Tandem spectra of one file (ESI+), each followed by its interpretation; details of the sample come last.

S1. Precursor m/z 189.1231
72.0811 = 51.9 <C4H10N+> | 84.0445 = 16.2 <C4H6NO+> | 84.0809 = 81.9 <C5H10N+> | 86.0602 = 9.3 <C4H8NO+> | 87.0441 = 18.8 <C4H7O2+> | 100.0757 = 24.6 <C5H10NO+ (C3H7NO2 lost)> | 101.0598 = 12.2 <C5H9O2+ (C3H8N2O lost)> | 112.0757 = 11.0 <C6H10NO+ (C2H7NO2 lost)> | 114.0662 = 9.4 | 114.0914 = 15.2 <C6H12NO+ (C2H5NO2 lost)> | 126.0914 = 100.0 <C7H12NO+ (CH5NO2 lost)> | 128.0706 = 46.8 <C6H10NO2+ (C2H7NO lost)> | 129.1022 = 32.5 <C6H13N2O+ (C2H4O2 lost)> | 130.0499 = 36.5 <C5H8NO3+ (C3H9N lost)> | 130.0862 = 39.9 <C6H12NO2+ (C2H5NO lost)> | 131.0451 = 16.5 <C4H7N2O3+ (C4H10 lost)> | 142.0863 = 24.6 <C7H12NO2+ (CH5NO lost)> | 143.1179 = 8.3 <C7H15N2O+ (CH2O2 lost)> | 144.1020 = 20.6 <C7H14NO2+ (CH3NO lost)> | 154.0863 = 10.6 <C8H12NO2+ (H2O + NH3 lost)> | 172.0968 = 15.8 <C8H14NO3+ (NH3 lost)> | 189.1231 = 22.9 <C8H17N2O3+ precursor>
What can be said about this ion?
Tentatively N-alpha-acetyllysine, CC(=O)NC(CCCCN)C(=O)O (C8H16N2O3, [M+H]+). tR 20 s.
Candidates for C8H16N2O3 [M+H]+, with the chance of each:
N-alpha-acetyllysine, CC(=O)NC(CCCCN)C(=O)O, p=0.66
none of these, p=0.34

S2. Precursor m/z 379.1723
70.0654 = 42.2 <C4H8N+> | 72.0811 = 35.5 <C4H10N+> | 81.0337 = 44.4 <C5H5O+> | 84.0809 = 82.6 <C5H10N+> | 116.0707 = 67.2 <C5H10NO2+> | 128.0706 = 35.7 <C6H10NO2+> | 130.0862 = 38.5 <C6H12NO2+> | 134.0601 = 62.8 <C8H8NO+> | 137.0458 = 47.3 | 152.0568 = 36.7 | 152.0707 = 33.1 <C8H10NO2+> | 171.0764 = 33.4 <C7H11N2O3+> | 180.0654 = 63.3 <C9H10NO3+> | 217.1183 = 41.5 <C9H17N2O4+> | 311.1234 = 42.9 <C14H19N2O6+ (CH8O3 lost)> | 325.1393 = 47.8 <C15H21N2O6+ (3 H2O lost)> | 329.1335 = 38.8 <C14H21N2O7+ (CH6O2 lost)> | 343.1514 = 43.8 <C15H23N2O7+ (2 H2O lost)> | 347.1450 = 46.9 <C14H23N2O8+ (CH4O lost)> | 361.1626 = 100.0 <C15H25N2O8+ (H2O lost)> | 362.1426 = 54.4 <C15H24NO9+ (NH3 lost)> | 379.1697 = 34.2 <C15H27N2O9+ precursor>
Identity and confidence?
Ion formula probably C15H27N2O9+. This scan alone may not settle the call. tR 21 s.
Candidates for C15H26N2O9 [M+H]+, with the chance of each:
CC(C)C(NCC1(O)OCC(O)C1O)C(=O)NC(CCC(=O)O)C(=O)O (in silico), p=0.11
none of these, p=0.89

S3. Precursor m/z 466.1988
70.0655 = 79.1 <C4H8N+> | 72.0810 = 35.9 <C4H10N+> | 84.0809 = 77.1 <C5H10N+> | 86.0965 = 45.4 <C5H12N+> | 110.0715 = 31.9 <C5H8N3+> | 114.0663 = 33.7 <C4H8N3O+> | 116.0706 = 46.8 <C5H10NO2+> | 128.0707 = 34.6 <C6H10NO2+> | 130.0500 = 37.5 <C5H8NO3+> | 130.0861 = 37.0 <C6H12NO2+> | 134.0597 = 49.1 <C8H8NO+> | 135.0443 = 31.9 <C8H7O2+> | 136.0758 = 48.3 <C8H10NO+> | 137.0459 = 69.1 | 148.0605 = 54.3 <C5H10NO4+> | 156.0767 = 35.8 <C6H10N3O2+> | 180.0652 = 39.7 <C9H10NO3+> | 182.0807 = 33.1 <C9H12NO3+> | 213.1233 = 100.0 <C10H17N2O3+> | 343.1501 = 54.3 | 448.1942 = 32.1 | 449.1777 = 40.2
Which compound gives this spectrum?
Ion formula probably C25H28N3O6+. This spectrum alone may not be enough to confirm it. tR 21 s.
Candidates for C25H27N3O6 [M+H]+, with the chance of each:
Uroerythrin, C=CC1=C(C)C(=O)N=C1C=c1[nH]c(=Cc2[nH]c(O)c(C)c2CCC(=O)O)c(CCC(=O)O)c1C, p=0.15
C=CC1=C(C)C(=Cc2[nH]c(C=C3NC(=O)C(C)=C3CCC(=O)O)c(CCC(=O)O)c2C)NC1=O, p=0.12
none of these, p=0.73

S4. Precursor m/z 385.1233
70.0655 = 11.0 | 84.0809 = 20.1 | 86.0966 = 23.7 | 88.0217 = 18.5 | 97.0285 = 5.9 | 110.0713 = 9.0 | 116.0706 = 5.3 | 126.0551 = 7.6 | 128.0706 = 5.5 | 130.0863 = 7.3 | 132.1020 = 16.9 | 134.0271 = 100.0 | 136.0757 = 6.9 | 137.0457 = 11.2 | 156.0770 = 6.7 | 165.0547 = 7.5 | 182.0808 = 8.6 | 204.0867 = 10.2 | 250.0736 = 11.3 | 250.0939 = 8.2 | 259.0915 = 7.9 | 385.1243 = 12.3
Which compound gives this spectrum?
Fragments with one fitting formula: 116.0706 C5H10NO2+, 86.0966 C5H12N+, 84.0809 C5H10N+, 70.0655 C4H8N+. Possible markers: 86.0966 (leucine or isoleucine immonium), 84.0809 (lysine or pipecolate immonium). No confident formula. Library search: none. tR 22 s.

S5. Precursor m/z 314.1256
70.0655 = 36.5 <C4H8N+> | 84.0809 = 58.2 <C5H10N+> | 97.0285 = 100.0 <C5H5O2+> | 116.0706 = 29.3 <C5H10NO2+> | 122.0713 = 32.3 | 123.0553 = 23.4 | 125.0710 = 68.7 | 128.0707 = 19.3 <C6H10NO2+> | 130.0863 = 19.4 <C6H12NO2+> | 136.0757 = 20.2 <C8H10NO+> | 137.0458 = 18.0 | 210.0759 = 28.5 <C10H12NO4+> | 211.1078 = 25.3 | 212.0914 = 28.0 <C10H14NO4+> | 238.0710 = 54.8 <C11H12NO5+ (C3H8O2 lost)> | 250.1070 = 33.5 <C13H16NO4+ (CH2O2 + H2O lost)> | 255.0972 = 39.8 | 262.0708 = 23.2 <C13H12NO5+ (CH8O2 lost)> | 278.1021 = 29.9 <C14H16NO5+ (2 H2O lost)> | 280.0810 = 47.5 <C13H14NO6+ (CH6O lost)> | 296.1116 = 51.6 <C14H18NO6+ (H2O lost)> | 314.1238 = 46.8 <C14H20NO7+ precursor>
Which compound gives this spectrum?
Ion C14H20NO7+, likely [M+H]+ of C14H19NO7; structure open. tR 23 s.

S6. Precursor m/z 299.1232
70.0655 = 55.4 <C4H8N+> | 72.0811 = 18.6 <C4H10N+> | 84.0809 = 88.8 <C5H10N+> | 86.0965 = 23.4 <C5H12N+> | 98.0965 = 19.9 <C6H12N+> | 114.0664 = 21.2 | 116.0706 = 29.5 <C5H10NO2+> | 130.0863 = 22.6 <C6H12NO2+> | 136.0618 = 32.0 | 150.0551 = 72.0 <C8H8NO2+> | 152.0570 = 100.0 <C7H8N2O2+•> | 152.0705 = 18.5 <C8H10NO2+> | 178.0859 = 22.8 <C10H12NO2+> | 194.0807 = 30.9 <C10H12NO3+> | 221.0923 = 26.6 <C11H13N2O3+ (C2H6O3 lost)> | 222.0761 = 60.5 <C11H12NO4+ (C2H7NO2 lost)> | 236.0907 = 19.0 <C12H14NO4+ (CH5NO2 lost)> | 239.1024 = 25.0 <C11H15N2O4+ (C2H4O2 lost)> | 246.0759 = 21.9 <C13H12NO4+ (2 H2O + NH3 lost)> | 255.1700 = 33.0 | 264.0862 = 51.0 <C13H14NO5+ (H2O + NH3 lost)> | 299.1241 = 29.5 <C13H19N2O6+ precursor>
Annotation?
Ion formula C13H19N2O6+; adduct and structure open. This scan alone may not settle the call. tR 27 s.

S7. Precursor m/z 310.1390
70.0655 = 70.7 <C4H8N+> | 72.0811 = 16.4 <C4H10N+> | 83.0605 = 22.6 <C4H7N2+> | 84.0446 = 37.0 <C4H6NO+> | 84.0809 = 58.4 <C5H10N+> | 86.0966 = 20.5 <C5H12N+> | 98.0601 = 15.3 <C5H8NO+> | 114.0665 = 11.0 <C4H8N3O+> | 116.0707 = 20.4 <C5H10NO2+> | 122.0713 = 37.3 <C6H8N3+> | 126.0551 = 15.7 <C6H8NO2+> | 130.0863 = 20.5 <C6H12NO2+> | 136.0757 = 68.9 <C8H10NO+> | 165.0548 = 28.5 <C9H9O3+> | 166.0612 = 100.0 <C7H8N3O2+> | 172.0426 = 15.7 | 182.0811 = 48.0 <C9H12NO3+> | 212.0379 = 11.0 | 213.1235 = 47.8 <C10H17N2O3+ (C4H3NO2 lost)> | 247.1074 = 38.5 <C13H15N2O3+ (CH5NO2 lost)> | 292.1291 = 33.0 <C14H18N3O4+ (H2O lost)> | 293.1105 = 31.5
Annotation?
[M+H]+ of C14H19N3O5; a weak lead is Gln-Tyr, NC(=O)CCC(N)C(=O)NC(Cc1ccc(O)cc1)C(=O)O or something close to it. Likely class: Carboxylic acids and derivatives. tR 28 s.
Candidates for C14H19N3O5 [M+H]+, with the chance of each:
Gln-Tyr, NC(=O)CCC(N)C(=O)NC(Cc1ccc(O)cc1)C(=O)O, p=0.41
none of these, p=0.59

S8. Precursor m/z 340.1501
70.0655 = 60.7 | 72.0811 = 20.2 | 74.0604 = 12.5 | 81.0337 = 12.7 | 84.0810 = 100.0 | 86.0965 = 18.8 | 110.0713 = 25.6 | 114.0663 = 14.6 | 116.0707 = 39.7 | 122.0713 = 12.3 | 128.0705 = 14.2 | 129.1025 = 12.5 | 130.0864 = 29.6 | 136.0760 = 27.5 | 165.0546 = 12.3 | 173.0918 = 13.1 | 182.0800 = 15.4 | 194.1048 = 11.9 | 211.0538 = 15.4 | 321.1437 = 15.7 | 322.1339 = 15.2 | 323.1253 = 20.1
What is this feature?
Losses from the precursor: NH3 to 323.1253. Candidate ion formulas, none certain: C15H22N3O6+ (88% of fragment height). Top candidate: [M+H]+ of C15H21N3O6. Under C15H22N3O6+: peaks explained: 323.1253 C15H19N2O6+, 182.0800 C9H12NO3+, 173.0918 C7H13N2O3+, 165.0546 C9H9O3+, 136.0760 C8H10NO+, 130.0864 C6H12NO2+, 129.1025 C6H13N2O+, 128.0705 C6H10NO2+, 122.0713 C6H8N3+, 116.0707 C5H10NO2+, 114.0663 C4H8N3O+, 110.0713 C5H8N3+, 86.0965 C5H12N+, 84.0810 C5H10N+, 81.0337 C5H5O+, 74.0604 C3H8NO+, 72.0811 C4H10N+, 70.0655 C4H8N+. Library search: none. tR 28 s.

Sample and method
Source: Mus musculus
Instrument: Q Exactive
Preparation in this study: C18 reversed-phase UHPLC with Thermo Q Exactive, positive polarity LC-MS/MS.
Study design: Untargeted metabolomics of mice exposed to sleep disruption.
Treatment: sleep disruption (group not specified)
Strain: C57BL/6N
Method: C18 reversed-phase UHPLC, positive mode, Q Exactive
Project: ONR MouseStudy
Keywords: Sleep disruption
